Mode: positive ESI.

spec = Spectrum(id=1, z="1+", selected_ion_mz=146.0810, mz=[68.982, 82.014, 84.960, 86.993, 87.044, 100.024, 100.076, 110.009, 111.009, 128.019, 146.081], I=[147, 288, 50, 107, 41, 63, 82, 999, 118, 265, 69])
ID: Ion formula probably C6H12NO3+. Some main peaks are unassigned, so the spectrum may be mixed. Retention 66 s.

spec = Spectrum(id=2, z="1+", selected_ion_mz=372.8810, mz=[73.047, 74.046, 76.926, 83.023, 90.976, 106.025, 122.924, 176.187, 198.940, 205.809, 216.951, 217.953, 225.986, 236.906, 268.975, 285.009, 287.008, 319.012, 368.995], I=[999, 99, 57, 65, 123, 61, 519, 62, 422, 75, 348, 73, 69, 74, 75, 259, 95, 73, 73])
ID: Reads as inorganic or metal-containing ion. This scan alone may not settle the call. Estimated probability 0.77. Retention 66 s.

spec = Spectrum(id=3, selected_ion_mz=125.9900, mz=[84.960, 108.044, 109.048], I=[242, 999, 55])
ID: Reads as inorganic or metal-containing ion. This scan alone may not settle the call. Estimated probability 0.75. Retention 68 s.

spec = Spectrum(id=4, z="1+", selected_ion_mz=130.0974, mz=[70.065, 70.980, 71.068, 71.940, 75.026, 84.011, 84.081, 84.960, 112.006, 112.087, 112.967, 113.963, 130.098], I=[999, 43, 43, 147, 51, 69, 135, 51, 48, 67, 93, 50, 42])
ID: Ion formula probably C5H12N3O+. May be an in-source fragment. Estimated probability 0.88. Retention 68 s.
Assigned peaks: 70.065: C4H8N+ loss of CH4N2O; 112.087: C5H10N3+ loss of H2O; 130.098: C5H12N3O+ precursor

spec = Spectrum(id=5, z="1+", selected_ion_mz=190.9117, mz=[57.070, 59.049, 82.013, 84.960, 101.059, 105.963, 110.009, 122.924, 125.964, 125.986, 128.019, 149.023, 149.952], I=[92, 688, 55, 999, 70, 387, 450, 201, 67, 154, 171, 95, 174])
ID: Reads as inorganic or metal-containing ion. Estimated probability 0.80. Retention 69 s.

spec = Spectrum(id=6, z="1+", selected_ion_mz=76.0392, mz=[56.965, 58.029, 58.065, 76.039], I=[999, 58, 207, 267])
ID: Ion formula probably C2H6NO2+. Some main peaks are unassigned, so the spectrum may be mixed. Retention 71 s.

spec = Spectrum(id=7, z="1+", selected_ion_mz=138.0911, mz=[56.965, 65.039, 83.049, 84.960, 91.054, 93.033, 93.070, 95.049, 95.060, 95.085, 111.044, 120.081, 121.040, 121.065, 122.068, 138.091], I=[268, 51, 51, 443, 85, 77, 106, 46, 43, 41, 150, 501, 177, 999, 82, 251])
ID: Ion C8H12NO+, likely [M+H]+ of C8H11NO; structure open. Estimated probability 0.83. Retention 71 s.
Assigned peaks: 65.039: C5H5+ loss of C3H7NO; 83.049: C5H7O+ loss of C3H5N; 91.054: C7H7+ loss of CH5NO; 93.033: C6H5O+ loss of C2H7N; 93.070: C7H9+ loss of CH3NO; 95.049: C6H7O+ loss of C2H5N; 95.085: C7H11+ loss of HNCO; 120.081: C8H10N+ loss of H2O; 121.065: C8H9O+ loss of NH3; 138.091: C8H12NO+ precursor
Candidates for C8H11NO [M+H]+, with the chance of each: 0.13 Tyramine, NCCc1ccc(O)cc1; 0.87 none of these

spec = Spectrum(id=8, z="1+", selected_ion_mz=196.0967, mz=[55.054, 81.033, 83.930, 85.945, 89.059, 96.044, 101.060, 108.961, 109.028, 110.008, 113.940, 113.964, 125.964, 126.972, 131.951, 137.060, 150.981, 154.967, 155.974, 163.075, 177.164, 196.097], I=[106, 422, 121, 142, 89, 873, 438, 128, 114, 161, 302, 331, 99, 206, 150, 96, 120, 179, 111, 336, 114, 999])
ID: Ion C10H14NO3+, likely [M+H]+ of C10H13NO3; structure open. Retention 72 s.

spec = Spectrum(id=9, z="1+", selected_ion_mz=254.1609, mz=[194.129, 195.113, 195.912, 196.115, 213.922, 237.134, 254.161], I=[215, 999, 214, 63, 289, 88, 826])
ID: [M+H]+ of C11H19N5O2; a weak lead is Verpacamide A, NC(N)=NCCCC1NC(=O)C2CCCN2C1=O or something close to it. Estimated probability 0.59. Retention 73 s.
Assigned peaks: 194.129: C10H16N3O+ loss of CH4N2O; 195.113: C10H15N2O2+ loss of CH5N3; 237.134: C11H17N4O2+ loss of NH3; 254.161: C11H20N5O2+ precursor
Candidates for C11H19N5O2 [M+H]+, with the chance of each: 0.59 Verpacamide A, NC(N)=NCCCC1NC(=O)C2CCCN2C1=O; 0.41 none of these

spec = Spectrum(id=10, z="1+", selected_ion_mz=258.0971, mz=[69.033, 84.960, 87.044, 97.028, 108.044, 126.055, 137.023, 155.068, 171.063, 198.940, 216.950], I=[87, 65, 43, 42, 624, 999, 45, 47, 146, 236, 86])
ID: Ion formula probably C11H16NO6+. Estimated probability 0.68. Retention 73 s.
Assigned peaks: 69.033: C4H5O+; 87.044: C4H7O2+; 97.028: C5H5O2+; 108.044: C6H6NO+; 126.055: C6H8NO2+; 137.023: C7H5O3+
Candidates for C11H15NO6 [M+H]+, with the chance of each: 0.38 Cc1c(O)c(=O)ccn1C1OC(CO)C(O)C1O; 0.62 none of these

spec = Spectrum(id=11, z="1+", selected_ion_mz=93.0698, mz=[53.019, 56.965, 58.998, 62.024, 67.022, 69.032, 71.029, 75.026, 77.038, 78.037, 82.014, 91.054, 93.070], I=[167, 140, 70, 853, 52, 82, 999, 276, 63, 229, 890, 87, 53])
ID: Ion formula probably C7H9+. May be an in-source fragment. Some main peaks are unassigned, so the spectrum may be mixed. Retention 73 s.

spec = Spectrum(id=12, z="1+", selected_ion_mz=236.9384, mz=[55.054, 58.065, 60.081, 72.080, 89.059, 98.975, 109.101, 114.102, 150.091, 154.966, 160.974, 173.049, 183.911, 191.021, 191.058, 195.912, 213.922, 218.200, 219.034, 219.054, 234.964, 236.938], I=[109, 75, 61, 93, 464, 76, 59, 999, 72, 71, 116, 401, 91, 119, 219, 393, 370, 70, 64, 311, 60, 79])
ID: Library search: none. No confident formula. Retention 74 s.

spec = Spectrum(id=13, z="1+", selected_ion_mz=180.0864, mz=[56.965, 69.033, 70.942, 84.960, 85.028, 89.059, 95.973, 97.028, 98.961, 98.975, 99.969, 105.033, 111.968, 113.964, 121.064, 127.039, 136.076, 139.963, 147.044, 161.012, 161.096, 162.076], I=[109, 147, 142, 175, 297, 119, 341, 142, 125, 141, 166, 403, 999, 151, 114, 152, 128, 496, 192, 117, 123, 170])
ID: Ion C6H14NO5+, likely [M+NH4]+ of C6H10O5; structure open. Some main peaks are unassigned, so the spectrum may be mixed. Retention 75 s.

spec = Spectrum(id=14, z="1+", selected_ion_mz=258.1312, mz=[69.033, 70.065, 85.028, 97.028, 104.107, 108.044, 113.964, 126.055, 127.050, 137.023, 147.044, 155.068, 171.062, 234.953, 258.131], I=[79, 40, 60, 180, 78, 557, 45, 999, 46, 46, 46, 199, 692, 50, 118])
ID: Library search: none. No confident formula. Fragments with one fitting formula: 104.107 C5H14NO+, 85.028 C4H5O2+. Retention 75 s.

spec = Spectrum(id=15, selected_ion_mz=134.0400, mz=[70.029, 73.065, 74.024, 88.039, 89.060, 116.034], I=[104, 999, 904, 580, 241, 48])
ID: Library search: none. No confident formula. Fragments with one fitting formula: 89.060 C4H9O2+, 70.029 C3H4NO+. Possible markers: 89.060 (polyethylene glycol unit). Retention 75 s.

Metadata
The study covers: Bacteria, Fungi
Instrument: Q Exactive Plus
Preparation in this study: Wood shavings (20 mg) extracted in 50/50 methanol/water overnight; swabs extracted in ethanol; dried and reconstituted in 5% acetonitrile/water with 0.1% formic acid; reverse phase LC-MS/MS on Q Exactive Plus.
Extract: 50% methanol soak
Method: reverse phase LC-MS/MS, Q Exactive Plus
Material: wood shavings extract
Dataset: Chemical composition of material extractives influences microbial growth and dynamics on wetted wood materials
